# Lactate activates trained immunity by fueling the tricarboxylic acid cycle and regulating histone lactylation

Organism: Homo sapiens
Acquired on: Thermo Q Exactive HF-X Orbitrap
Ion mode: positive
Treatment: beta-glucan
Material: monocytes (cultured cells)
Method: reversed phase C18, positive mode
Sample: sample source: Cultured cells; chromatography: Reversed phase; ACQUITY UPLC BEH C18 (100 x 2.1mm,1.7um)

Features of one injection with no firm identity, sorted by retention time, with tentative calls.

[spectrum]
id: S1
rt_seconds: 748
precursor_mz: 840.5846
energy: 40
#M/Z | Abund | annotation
781.5123 | 1.00 | C45H75NaO7P+
840.5859 | 0.39 | precursor
86.0964 | 0.36 | C5H12N+
146.9817 | 0.30 | C2H5NaO4P+
657.5202 | 0.26 | 
184.0734 | 0.14 | 
71.0730 | 0.08 | 
303.7527 | 0.08 | 
95.0854 | 0.06 | C7H11+
91.0541 | 0.06 | C7H7+
81.0698 | 0.06 | C6H9+
67.0543 | 0.06 | C5H7+
124.9998 | 0.05 | 
69.0335 | 0.04 | C4H5O+
307.2986 | 0.04 | 
79.0541 | 0.04 | 
93.0698 | 0.03 | 
97.0647 | 0.03 | 
185.0768 | 0.03 | 
69.0699 | 0.03 | 
107.0855 | 0.03 | 
506.3595 | 0.03 | 
Likely the lipid PC O-40:7 (C48H84NO7P, [M+Na]+). (p = 0.78)

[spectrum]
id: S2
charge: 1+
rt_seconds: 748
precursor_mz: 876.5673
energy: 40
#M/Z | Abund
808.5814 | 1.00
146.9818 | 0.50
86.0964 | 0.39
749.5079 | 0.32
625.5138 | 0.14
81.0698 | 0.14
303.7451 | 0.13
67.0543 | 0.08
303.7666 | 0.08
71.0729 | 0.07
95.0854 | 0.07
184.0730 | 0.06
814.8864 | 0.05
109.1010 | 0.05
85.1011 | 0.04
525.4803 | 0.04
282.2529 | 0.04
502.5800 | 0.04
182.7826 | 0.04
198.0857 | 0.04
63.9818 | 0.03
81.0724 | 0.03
Fragments with one fitting formula: 95.0854 C7H11+, 86.0964 C5H12N+, 81.0698 C6H9+, 67.0543 C5H7+. Formula: undetermined. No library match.

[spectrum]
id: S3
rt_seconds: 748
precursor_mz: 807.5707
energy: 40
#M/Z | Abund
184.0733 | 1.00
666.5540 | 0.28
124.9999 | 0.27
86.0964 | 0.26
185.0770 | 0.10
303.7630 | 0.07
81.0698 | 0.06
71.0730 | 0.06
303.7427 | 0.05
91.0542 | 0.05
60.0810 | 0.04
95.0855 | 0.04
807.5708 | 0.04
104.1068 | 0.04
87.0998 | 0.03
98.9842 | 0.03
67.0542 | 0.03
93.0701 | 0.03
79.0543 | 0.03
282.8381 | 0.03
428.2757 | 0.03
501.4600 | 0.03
Composition C46H81NO8P+; not identified further. Class: Glycerophospholipids. What was isolated is the M+1 isotope of that ion. (p = 0.97)

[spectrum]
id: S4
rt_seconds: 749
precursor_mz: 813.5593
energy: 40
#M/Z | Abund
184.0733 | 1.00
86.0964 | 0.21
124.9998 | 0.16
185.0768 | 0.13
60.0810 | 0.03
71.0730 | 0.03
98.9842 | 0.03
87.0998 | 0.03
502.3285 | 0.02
Likely multiply charged ion. Another ion of the same compound would help confirm this. (p = 0.90) The spectrum may be mixed.

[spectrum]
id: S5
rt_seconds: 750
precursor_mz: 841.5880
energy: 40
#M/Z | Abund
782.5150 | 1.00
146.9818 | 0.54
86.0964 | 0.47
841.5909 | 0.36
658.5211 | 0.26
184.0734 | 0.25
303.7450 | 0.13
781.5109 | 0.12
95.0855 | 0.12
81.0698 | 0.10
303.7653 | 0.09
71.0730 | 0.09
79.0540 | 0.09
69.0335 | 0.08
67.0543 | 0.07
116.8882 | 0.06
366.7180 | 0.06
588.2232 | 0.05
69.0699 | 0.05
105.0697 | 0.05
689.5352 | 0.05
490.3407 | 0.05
Best ion formula, uncertain: C48H84NNaO7P+. What was isolated is the M+1 isotope of that ion. (p = 0.80)

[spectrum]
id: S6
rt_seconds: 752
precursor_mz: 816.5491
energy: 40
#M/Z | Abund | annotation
675.5300 | 1.00 | 
120.9661 | 0.68 | 
773.5067 | 0.65 | C43H75NaO8P+
164.0083 | 0.65 | C2H8NNaO4P+
816.5484 | 0.58 | precursor
184.0733 | 0.38 | 
86.0964 | 0.16 | C5H12N+
91.0542 | 0.16 | C7H7+
757.5130 | 0.14 | 
653.5495 | 0.11 | 
95.0855 | 0.11 | C7H11+
81.0699 | 0.11 | C6H9+
67.0543 | 0.10 | C5H7+
79.0542 | 0.10 | C6H7+
57.0701 | 0.09 | C4H9+
71.0856 | 0.08 | C5H11+
303.7570 | 0.08 | 
124.9997 | 0.07 | 
693.5402 | 0.06 | 
105.0698 | 0.06 | C8H9+
93.0698 | 0.06 | C7H9+
146.9817 | 0.05 | C2H5NaO4P+
Best ion formula, uncertain: C45H80NNaO8P+. (p = 0.52)

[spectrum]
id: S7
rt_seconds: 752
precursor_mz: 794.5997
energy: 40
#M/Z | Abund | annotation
653.5491 | 1.00 | 
184.0733 | 0.33 | 
91.0542 | 0.14 | C7H7+
67.0543 | 0.09 | C5H7+
81.0699 | 0.08 | C6H9+
95.0855 | 0.08 | C7H11+
79.0542 | 0.07 | C6H7+
57.0701 | 0.07 | C4H9+
86.0964 | 0.07 | C5H12N+
105.0699 | 0.07 | C8H9+
93.0699 | 0.06 | C7H9+
71.0855 | 0.06 | C5H11+
124.9998 | 0.06 | 
69.0699 | 0.04 | C5H9+
85.1011 | 0.04 | 
119.0855 | 0.04 | 
341.3042 | 0.03 | 
131.0855 | 0.03 | 
109.1011 | 0.03 | 
83.0854 | 0.03 | 
95.0491 | 0.03 | 
133.1011 | 0.03 | 
Likely the lipid PC O-38:5 (C46H84NO7P, [M+H]+). A better scan would help confirm this. (p = 0.88) The spectrum may be mixed.

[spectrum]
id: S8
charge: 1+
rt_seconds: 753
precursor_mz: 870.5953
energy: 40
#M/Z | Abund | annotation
811.5234 | 1.00 | C46H77NaO8P+
687.5309 | 0.91 | 
870.5964 | 0.72 | precursor
146.9818 | 0.51 | C2H5NaO4P+
86.0964 | 0.47 | C5H12N+
91.0543 | 0.11 | C7H7+
71.0730 | 0.09 | 
81.0698 | 0.08 | C6H9+
95.0856 | 0.07 | C7H11+
665.5512 | 0.06 | 
67.0544 | 0.05 | C5H7+
79.0543 | 0.05 | C6H7+
93.0700 | 0.04 | C7H9+
105.0700 | 0.04 | C8H9+
811.4365 | 0.04 | 
71.0856 | 0.04 | C5H11+
117.0699 | 0.04 | 
95.0492 | 0.03 | 
303.7456 | 0.03 | 
131.0859 | 0.03 | 
109.1013 | 0.03 | 
184.0736 | 0.02 | 
Best ion formula, uncertain: C49H86NNaO8P+.

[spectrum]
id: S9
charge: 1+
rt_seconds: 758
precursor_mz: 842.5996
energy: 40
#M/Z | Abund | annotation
783.5278 | 1.00 | C45H77NaO7P+
86.0964 | 0.53 | C5H12N+
842.6019 | 0.33 | precursor
146.9818 | 0.28 | C2H5NaO4P+
659.5345 | 0.23 | 
71.0729 | 0.12 | 
184.0730 | 0.10 | 
303.7594 | 0.09 | 
71.0855 | 0.08 | C5H11+
85.1011 | 0.07 | C6H13+
67.0544 | 0.05 | C5H7+
637.5547 | 0.05 | 
79.0541 | 0.04 | C6H7+
91.0541 | 0.04 | 
87.0567 | 0.04 | 
104.1068 | 0.03 | 
651.0849 | 0.03 | 
552.3400 | 0.03 | 
163.0155 | 0.03 | 
136.9622 | 0.03 | 
119.0855 | 0.03 | 
364.0492 | 0.03 | 
C48H86NNaO7P+; most likely C48H86NO7P as [M+Na]+. No structure assigned. (p = 0.86)

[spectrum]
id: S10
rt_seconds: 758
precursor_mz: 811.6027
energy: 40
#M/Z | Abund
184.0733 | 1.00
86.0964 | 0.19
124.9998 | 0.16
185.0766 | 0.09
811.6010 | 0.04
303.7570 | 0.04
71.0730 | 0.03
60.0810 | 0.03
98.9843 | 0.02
Likely the lipid PC 38:4 (C46H84NO8P, [M+H]+). What was isolated is the M+1 isotope of that ion. (p = 0.88)

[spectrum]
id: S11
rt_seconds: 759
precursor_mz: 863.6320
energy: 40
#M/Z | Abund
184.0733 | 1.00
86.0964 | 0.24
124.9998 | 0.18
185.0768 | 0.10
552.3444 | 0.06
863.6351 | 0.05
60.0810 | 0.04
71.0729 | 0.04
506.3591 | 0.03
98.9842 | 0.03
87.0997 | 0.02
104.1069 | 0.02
Likely the lipid PC 42:6 (C50H88NO8P, [M+H]+). What was isolated is the M+1 isotope of that ion. (p = 0.87)

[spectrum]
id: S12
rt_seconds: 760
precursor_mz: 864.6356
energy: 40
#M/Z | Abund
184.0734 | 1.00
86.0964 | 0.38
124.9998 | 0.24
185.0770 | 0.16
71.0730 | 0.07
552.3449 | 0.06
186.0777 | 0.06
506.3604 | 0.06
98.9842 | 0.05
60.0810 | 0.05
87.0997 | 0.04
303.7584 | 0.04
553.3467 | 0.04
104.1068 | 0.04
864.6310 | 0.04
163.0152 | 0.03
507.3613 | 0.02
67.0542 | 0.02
Likely the lipid PC 42:6 (C50H88NO8P, [M+H]+). What was isolated is the M+2 isotope of that ion. (p = 0.80) The spectrum may be mixed.

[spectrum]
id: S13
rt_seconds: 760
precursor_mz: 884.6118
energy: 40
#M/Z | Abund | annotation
701.5449 | 1.00 | 
825.5397 | 0.97 | C47H79NaO8P+
86.0964 | 0.77 | C5H12N+
884.6144 | 0.69 | precursor
146.9818 | 0.52 | C2H5NaO4P+
303.7595 | 0.24 | 
91.0543 | 0.19 | C7H7+
71.0730 | 0.17 | 
184.0737 | 0.16 | 
95.0854 | 0.13 | C7H11+
105.0700 | 0.10 | C8H9+
125.0000 | 0.10 | 
93.0700 | 0.09 | C7H9+
868.0346 | 0.09 | 
666.6139 | 0.08 | C43H81NNaO2+
193.8504 | 0.08 | 
282.0742 | 0.08 | 
223.0184 | 0.07 | 
82.9655 | 0.07 | 
316.3787 | 0.07 | 
165.8512 | 0.07 | 
C50H88NNaO8P+; most likely C50H88NO8P as [M+Na]+. No structure assigned. (p = 0.89)

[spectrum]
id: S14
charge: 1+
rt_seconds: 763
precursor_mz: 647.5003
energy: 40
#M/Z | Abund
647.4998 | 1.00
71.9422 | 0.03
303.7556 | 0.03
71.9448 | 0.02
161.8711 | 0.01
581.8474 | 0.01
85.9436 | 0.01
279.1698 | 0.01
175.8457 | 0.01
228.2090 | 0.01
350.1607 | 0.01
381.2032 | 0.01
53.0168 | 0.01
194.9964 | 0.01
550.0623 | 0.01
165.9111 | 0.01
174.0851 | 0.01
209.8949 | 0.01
Composition C41H68NaO4+; not identified further. Another ion of the same compound would help confirm this.

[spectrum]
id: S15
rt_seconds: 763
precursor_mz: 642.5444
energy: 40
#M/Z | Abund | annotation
385.2729 | 1.00 | C25H37O3+
91.0542 | 0.30 | C7H7+
67.0543 | 0.29 | C5H7+
79.0542 | 0.27 | C6H7+
93.0699 | 0.21 | C7H9+
81.0699 | 0.19 | C6H9+
105.0699 | 0.18 | C8H9+
119.0854 | 0.14 | C9H11+
95.0855 | 0.14 | C7H11+
131.0855 | 0.12 | C10H11+
240.2686 | 0.12 | C16H34N+
117.0698 | 0.11 | C9H9+
145.1011 | 0.10 | C11H13+
107.0854 | 0.07 | C8H11+
69.0700 | 0.07 | C5H9+
133.1014 | 0.07 | C10H13+
303.7530 | 0.06 | 
129.0699 | 0.06 | C10H9+
143.0856 | 0.06 | C11H11+
95.0491 | 0.05 | C6H7O+
57.0337 | 0.05 | C3H5O+
55.0545 | 0.05 | C4H7+
Best ion formula, uncertain: C41H72NO4+. The spectrum may be mixed.
